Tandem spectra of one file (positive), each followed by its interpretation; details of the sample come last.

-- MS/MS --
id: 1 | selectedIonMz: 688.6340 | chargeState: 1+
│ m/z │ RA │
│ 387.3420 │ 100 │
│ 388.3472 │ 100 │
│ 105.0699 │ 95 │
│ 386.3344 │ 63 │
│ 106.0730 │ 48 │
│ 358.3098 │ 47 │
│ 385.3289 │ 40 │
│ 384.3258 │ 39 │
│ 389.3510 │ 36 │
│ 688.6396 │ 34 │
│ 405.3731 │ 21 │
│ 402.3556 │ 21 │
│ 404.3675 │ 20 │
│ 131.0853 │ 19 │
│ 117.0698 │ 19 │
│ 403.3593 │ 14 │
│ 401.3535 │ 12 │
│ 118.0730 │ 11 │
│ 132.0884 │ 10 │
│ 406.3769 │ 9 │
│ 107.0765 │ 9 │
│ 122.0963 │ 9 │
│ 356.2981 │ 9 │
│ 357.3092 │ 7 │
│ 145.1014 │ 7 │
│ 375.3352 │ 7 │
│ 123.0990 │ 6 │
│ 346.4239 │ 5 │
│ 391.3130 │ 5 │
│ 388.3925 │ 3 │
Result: Small ions: 145.1014 C11H13+, 131.0853 C10H11+, 122.0963 C8H12N+, 117.0698 C9H9+, 105.0699 C8H9+. Eluted at 17.7 min.

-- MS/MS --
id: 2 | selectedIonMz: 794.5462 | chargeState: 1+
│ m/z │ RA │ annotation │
│ 184.0733 │ 100 │  │
│ 86.0963 │ 6 │ C5H12N+ │
Result: Tentative composition C43H82KNO7P+. This ion alone may not settle the call. Estimated probability 0.80. Eluted at 17.7 min.

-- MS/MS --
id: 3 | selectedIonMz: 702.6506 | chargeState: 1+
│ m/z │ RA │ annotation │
│ 385.3289 │ 100 │  │
│ 384.3255 │ 87 │ C26H42NO+ │
│ 105.0698 │ 48 │ C8H9+ │
│ 402.3556 │ 45 │  │
│ 401.3520 │ 37 │ C26H45N2O+ │
│ 358.3101 │ 28 │ C24H40NO+ │
│ 131.0854 │ 22 │ C10H11+ │
│ 117.0698 │ 20 │ C9H9+ │
│ 355.2997 │ 15 │ C25H39O+ │
│ 666.6023 │ 13 │  │
│ 356.3019 │ 12 │  │
│ 145.1015 │ 9 │ C11H13+ │
│ 106.0729 │ 7 │  │
│ 132.0887 │ 7 │  │
│ 368.3026 │ 5 │  │
│ 386.3414 │ 5 │ C26H44NO+ │
│ 367.2994 │ 4 │ C26H39O+ │
│ 143.0854 │ 4 │ C11H11+ │
│ 375.3370 │ 4 │ C24H43N2O+ │
│ 122.0964 │ 4 │  │
│ 201.1637 │ 4 │  │
│ 159.1162 │ 4 │  │
│ 146.1043 │ 4 │  │
│ 639.5797 │ 4 │  │
│ 118.0731 │ 3 │  │
│ 173.1326 │ 3 │  │
│ 187.1484 │ 3 │  │
│ 215.1800 │ 3 │  │
│ 95.0856 │ 2 │  │
│ 171.1167 │ 2 │  │
│ 195.1169 │ 2 │  │
│ 353.2825 │ 2 │  │
│ 202.1676 │ 2 │  │
│ 403.3694 │ 2 │  │
│ 185.1324 │ 2 │  │
Result: Tentative composition C44H84N3O3+. This ion alone may not settle the call. Estimated probability 0.79. The spectrum may be mixed. Eluted at 17.8 min.

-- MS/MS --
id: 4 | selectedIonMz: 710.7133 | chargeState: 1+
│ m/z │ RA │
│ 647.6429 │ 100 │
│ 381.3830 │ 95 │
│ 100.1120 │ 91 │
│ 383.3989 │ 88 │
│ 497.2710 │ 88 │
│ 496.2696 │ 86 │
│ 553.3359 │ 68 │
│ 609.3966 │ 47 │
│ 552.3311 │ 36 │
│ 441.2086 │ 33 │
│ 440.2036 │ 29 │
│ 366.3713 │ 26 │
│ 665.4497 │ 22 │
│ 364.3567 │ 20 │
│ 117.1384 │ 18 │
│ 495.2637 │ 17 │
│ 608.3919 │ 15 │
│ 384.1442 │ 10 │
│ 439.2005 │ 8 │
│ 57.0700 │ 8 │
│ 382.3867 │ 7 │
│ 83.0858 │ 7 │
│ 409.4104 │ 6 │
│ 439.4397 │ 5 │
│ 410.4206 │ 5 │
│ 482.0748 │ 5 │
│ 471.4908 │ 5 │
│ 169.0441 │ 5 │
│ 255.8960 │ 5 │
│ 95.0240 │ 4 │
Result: Tentative composition C44H92N3O3+. This ion alone may not settle the call. The spectrum may be mixed. Eluted at 18.0 min.

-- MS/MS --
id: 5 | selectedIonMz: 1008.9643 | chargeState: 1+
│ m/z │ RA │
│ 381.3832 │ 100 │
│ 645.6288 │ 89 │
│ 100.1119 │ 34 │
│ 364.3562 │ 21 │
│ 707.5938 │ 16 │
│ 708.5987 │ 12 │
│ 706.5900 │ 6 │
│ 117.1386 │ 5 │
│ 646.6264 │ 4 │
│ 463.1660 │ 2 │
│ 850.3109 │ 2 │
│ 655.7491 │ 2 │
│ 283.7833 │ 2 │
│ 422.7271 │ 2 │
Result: Small ions: 117.1386 C6H17N2+, 100.1119 C6H14N+. Eluted at 18.2 min.

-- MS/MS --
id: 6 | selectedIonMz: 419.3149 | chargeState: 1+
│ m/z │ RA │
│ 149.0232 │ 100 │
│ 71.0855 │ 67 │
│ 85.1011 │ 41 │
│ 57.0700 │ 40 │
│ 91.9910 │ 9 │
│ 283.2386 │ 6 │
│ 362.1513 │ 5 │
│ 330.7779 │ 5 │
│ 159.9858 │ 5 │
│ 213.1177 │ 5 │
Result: Ranked ion formulas (unconfirmed): C26H43O4+ 0.83. Assuming C26H43O4+: peaks explained: 149.0232 C8H5O3+, 85.1011 C6H13+, 71.0855 C5H11+, 57.0700 C4H9+. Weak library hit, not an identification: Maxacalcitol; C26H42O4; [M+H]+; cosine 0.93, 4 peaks. Eluted at 18.2 min.

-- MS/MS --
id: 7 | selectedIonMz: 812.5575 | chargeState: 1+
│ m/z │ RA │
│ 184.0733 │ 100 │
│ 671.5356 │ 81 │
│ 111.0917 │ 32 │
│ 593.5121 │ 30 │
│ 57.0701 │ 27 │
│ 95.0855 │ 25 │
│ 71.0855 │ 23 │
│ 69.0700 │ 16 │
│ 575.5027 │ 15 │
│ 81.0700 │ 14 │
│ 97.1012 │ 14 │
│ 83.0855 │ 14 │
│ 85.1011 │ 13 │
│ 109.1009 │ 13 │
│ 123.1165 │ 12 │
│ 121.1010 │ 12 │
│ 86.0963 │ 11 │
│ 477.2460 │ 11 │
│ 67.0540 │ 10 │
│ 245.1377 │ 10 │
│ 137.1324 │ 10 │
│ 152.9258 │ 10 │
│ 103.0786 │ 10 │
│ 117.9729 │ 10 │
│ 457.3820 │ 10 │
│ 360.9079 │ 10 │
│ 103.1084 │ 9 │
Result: Small ions: 137.1324 C10H17+, 123.1165 C9H15+, 121.1010 C9H13+, 111.0917 C6H11N2+, 109.1009 C8H13+, 97.1012 C7H13+, 95.0855 C7H11+, 86.0963 C5H12N+, 85.1011 C6H13+, 83.0855 C6H11+, 81.0700 C6H9+, 71.0855 C5H11+, 69.0700 C5H9+, 67.0540 C5H7+, 57.0701 C4H9+. Eluted at 18.2 min.

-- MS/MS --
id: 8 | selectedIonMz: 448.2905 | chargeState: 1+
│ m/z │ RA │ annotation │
│ 185.0813 │ 100 │ C9H13O4+ │
│ 129.0181 │ 68 │ C5H5O4+ │
│ 157.0128 │ 57 │ C6H5O5+ │
│ 272.3352 │ 26 │  │
│ 350.6812 │ 24 │  │
│ 99.0860 │ 21 │  │
│ 98.8718 │ 21 │  │
│ 121.8821 │ 20 │  │
Result: Tentative composition C22H42NO8+. This scan alone may not settle the call. Estimated probability 0.79. Eluted at 18.2 min.
Ranked candidates for C22H38O8 [M+NH4]+: 0.07 2-(2-acetyloxy-2-oxoethyl)-2-tetradecoxybutanedioic acid, CCCCCCCCCCCCCCOC(CC(=O)O)(CC(=O)OC(C)=O)C(=O)O | 0.04 2-(2-hexadecanoyloxy-2-oxoethyl)-2-hydroxybutanedioic acid, CCCCCCCCCCCCCCCC(=O)OC(=O)CC(O)(CC(=O)O)C(=O)O | 0.89 none of these

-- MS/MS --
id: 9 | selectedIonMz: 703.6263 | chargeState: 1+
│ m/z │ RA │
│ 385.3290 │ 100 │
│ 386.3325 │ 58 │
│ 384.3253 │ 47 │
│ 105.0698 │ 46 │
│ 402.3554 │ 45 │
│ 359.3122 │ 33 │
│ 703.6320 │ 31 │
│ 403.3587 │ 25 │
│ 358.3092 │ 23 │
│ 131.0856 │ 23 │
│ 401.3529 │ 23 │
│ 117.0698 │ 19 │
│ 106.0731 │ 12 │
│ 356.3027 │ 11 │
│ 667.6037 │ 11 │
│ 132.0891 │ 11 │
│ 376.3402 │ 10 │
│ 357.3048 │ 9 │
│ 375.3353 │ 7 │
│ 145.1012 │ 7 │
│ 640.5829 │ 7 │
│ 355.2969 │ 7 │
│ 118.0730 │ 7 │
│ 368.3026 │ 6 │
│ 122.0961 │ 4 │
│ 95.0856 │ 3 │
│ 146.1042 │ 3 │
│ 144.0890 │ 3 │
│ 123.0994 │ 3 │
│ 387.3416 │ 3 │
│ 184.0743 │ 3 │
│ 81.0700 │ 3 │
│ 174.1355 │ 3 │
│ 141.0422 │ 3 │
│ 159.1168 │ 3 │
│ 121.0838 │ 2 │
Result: Losses from the precursor: 2 H2O to 667.6037. Small ions: 145.1012 C11H13+, 131.0856 C10H11+, 117.0698 C9H9+, 105.0698 C8H9+. Eluted at 18.3 min.

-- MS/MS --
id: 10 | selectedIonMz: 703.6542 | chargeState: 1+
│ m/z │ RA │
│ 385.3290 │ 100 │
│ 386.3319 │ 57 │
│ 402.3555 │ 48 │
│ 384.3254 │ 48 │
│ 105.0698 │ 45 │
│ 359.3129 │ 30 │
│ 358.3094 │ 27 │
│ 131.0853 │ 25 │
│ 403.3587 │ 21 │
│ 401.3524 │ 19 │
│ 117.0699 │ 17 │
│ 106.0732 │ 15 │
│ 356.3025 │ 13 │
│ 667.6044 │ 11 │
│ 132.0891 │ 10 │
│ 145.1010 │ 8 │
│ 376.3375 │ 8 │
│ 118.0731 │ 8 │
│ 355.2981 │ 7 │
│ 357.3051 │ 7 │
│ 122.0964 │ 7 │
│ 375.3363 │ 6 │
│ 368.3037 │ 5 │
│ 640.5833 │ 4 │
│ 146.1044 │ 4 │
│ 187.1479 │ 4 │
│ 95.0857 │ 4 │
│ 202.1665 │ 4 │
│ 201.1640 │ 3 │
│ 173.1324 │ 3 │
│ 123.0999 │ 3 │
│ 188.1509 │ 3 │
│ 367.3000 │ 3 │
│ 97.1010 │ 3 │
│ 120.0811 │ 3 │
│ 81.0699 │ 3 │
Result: Small ions: 145.1010 C11H13+, 131.0853 C10H11+, 122.0964 C8H12N+, 117.0699 C9H9+, 105.0698 C8H9+. The spectrum may be mixed. Eluted at 18.5 min.

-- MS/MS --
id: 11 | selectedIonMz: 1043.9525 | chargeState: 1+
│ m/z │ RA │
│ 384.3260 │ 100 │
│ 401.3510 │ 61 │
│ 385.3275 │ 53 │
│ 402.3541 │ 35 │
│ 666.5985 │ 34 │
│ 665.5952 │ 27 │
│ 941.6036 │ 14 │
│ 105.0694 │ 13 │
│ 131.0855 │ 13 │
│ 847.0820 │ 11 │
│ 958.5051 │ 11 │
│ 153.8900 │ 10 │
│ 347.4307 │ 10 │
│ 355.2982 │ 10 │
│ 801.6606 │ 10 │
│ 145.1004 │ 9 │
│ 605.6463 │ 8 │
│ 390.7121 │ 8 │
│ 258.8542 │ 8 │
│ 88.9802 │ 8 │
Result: Small ions: 131.0855 C10H11+, 105.0694 C8H9+. Eluted at 18.5 min.

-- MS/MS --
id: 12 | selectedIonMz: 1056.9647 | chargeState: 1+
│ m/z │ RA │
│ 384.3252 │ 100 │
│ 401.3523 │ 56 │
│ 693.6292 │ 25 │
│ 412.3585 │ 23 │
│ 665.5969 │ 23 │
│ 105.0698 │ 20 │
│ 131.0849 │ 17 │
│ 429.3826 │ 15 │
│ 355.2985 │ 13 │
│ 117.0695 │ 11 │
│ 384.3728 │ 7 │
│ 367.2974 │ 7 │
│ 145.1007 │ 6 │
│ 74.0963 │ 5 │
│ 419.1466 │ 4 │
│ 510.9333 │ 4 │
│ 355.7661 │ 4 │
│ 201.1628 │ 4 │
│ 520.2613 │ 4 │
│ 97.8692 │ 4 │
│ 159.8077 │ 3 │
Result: Small ions: 145.1007 C11H13+, 131.0849 C10H11+, 117.0695 C9H9+, 105.0698 C8H9+. Eluted at 18.8 min.

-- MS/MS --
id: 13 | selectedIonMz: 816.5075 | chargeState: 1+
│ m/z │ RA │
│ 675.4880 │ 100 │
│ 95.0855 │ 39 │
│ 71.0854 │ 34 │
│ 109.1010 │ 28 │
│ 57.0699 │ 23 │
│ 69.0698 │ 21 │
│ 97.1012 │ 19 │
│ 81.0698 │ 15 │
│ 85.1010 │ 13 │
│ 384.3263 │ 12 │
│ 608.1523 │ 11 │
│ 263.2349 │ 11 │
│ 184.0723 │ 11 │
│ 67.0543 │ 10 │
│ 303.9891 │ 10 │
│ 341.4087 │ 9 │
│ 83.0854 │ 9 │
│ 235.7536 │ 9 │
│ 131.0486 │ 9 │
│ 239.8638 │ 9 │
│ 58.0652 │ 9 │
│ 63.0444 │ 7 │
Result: Losses from the precursor: C2H8NO4P to 675.4880. Small ions: 109.1010 C8H13+, 97.1012 C7H13+, 95.0855 C7H11+, 85.1010 C6H13+, 83.0854 C6H11+, 81.0698 C6H9+, 71.0854 C5H11+, 69.0698 C5H9+, 67.0543 C5H7+, 63.0444 C2H7O2+, 58.0652 C3H8N+, 57.0699 C4H9+. Eluted at 18.9 min.

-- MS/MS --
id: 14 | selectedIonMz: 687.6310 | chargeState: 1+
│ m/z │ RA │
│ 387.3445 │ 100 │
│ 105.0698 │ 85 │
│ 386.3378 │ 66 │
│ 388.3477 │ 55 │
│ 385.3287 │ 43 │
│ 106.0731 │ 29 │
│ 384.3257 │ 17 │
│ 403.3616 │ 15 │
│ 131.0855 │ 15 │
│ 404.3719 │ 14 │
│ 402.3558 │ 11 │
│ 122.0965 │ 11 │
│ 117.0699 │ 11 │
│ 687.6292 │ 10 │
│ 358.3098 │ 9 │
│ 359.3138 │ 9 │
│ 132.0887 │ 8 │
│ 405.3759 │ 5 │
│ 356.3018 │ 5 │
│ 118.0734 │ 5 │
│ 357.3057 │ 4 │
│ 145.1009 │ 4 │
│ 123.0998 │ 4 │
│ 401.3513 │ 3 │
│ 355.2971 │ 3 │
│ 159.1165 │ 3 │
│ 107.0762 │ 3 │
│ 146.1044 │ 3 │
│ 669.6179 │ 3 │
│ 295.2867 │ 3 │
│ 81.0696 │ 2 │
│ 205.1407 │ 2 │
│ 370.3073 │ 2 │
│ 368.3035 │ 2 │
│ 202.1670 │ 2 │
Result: Small ions: 131.0855 C10H11+, 122.0965 C8H12N+, 117.0699 C9H9+, 105.0698 C8H9+. Eluted at 19.0 min.

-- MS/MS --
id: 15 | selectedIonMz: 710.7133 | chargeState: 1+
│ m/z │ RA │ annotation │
│ 381.3836 │ 100 │ C24H49N2O+ │
│ 647.6437 │ 88 │ C42H83N2O2+ (loss of C2H9NO) │
│ 383.4000 │ 84 │ C24H51N2O+ │
│ 100.1120 │ 81 │ C6H14N+ │
│ 364.3550 │ 39 │  │
│ 366.3716 │ 25 │ C24H48NO+ │
│ 382.3887 │ 20 │  │
│ 386.3401 │ 17 │ C26H44NO+ │
│ 117.1385 │ 15 │ C6H17N2+ │
│ 410.4157 │ 11 │  │
│ 696.1895 │ 11 │  │
│ 409.4165 │ 11 │  │
│ 674.6579 │ 9 │  │
│ 410.6719 │ 8 │  │
│ 120.9406 │ 7 │  │
│ 57.9131 │ 6 │  │
│ 88.9117 │ 6 │  │
Result: Tentative composition C44H92N3O3+. This ion alone may not settle the call. Estimated probability 0.78. Eluted at 19.0 min.

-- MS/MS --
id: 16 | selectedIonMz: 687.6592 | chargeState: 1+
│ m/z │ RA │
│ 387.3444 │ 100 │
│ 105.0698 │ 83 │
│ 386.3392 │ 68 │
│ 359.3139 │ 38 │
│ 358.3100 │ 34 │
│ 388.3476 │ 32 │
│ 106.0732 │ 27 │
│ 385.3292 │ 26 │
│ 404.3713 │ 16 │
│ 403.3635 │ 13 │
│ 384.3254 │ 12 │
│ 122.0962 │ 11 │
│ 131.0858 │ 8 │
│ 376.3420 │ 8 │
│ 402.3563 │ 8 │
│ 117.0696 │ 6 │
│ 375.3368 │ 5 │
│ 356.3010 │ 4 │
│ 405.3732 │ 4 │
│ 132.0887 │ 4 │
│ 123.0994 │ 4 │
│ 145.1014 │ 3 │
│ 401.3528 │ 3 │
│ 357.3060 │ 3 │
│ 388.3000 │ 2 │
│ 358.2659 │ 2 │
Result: Small ions: 131.0858 C10H11+, 122.0962 C8H12N+, 117.0696 C9H9+, 105.0698 C8H9+. The spectrum may be mixed. Eluted at 19.3 min.

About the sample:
Organism: Homo sapiens
MS platform: Thermo Q Exactive Orbitrap
Strain: A549
Method: reversed phase C30, positive mode
Material: lung cancer cells
Time: 24 hours
Treatment: 13C3 serine tracer
Genotype: wild type
Dataset: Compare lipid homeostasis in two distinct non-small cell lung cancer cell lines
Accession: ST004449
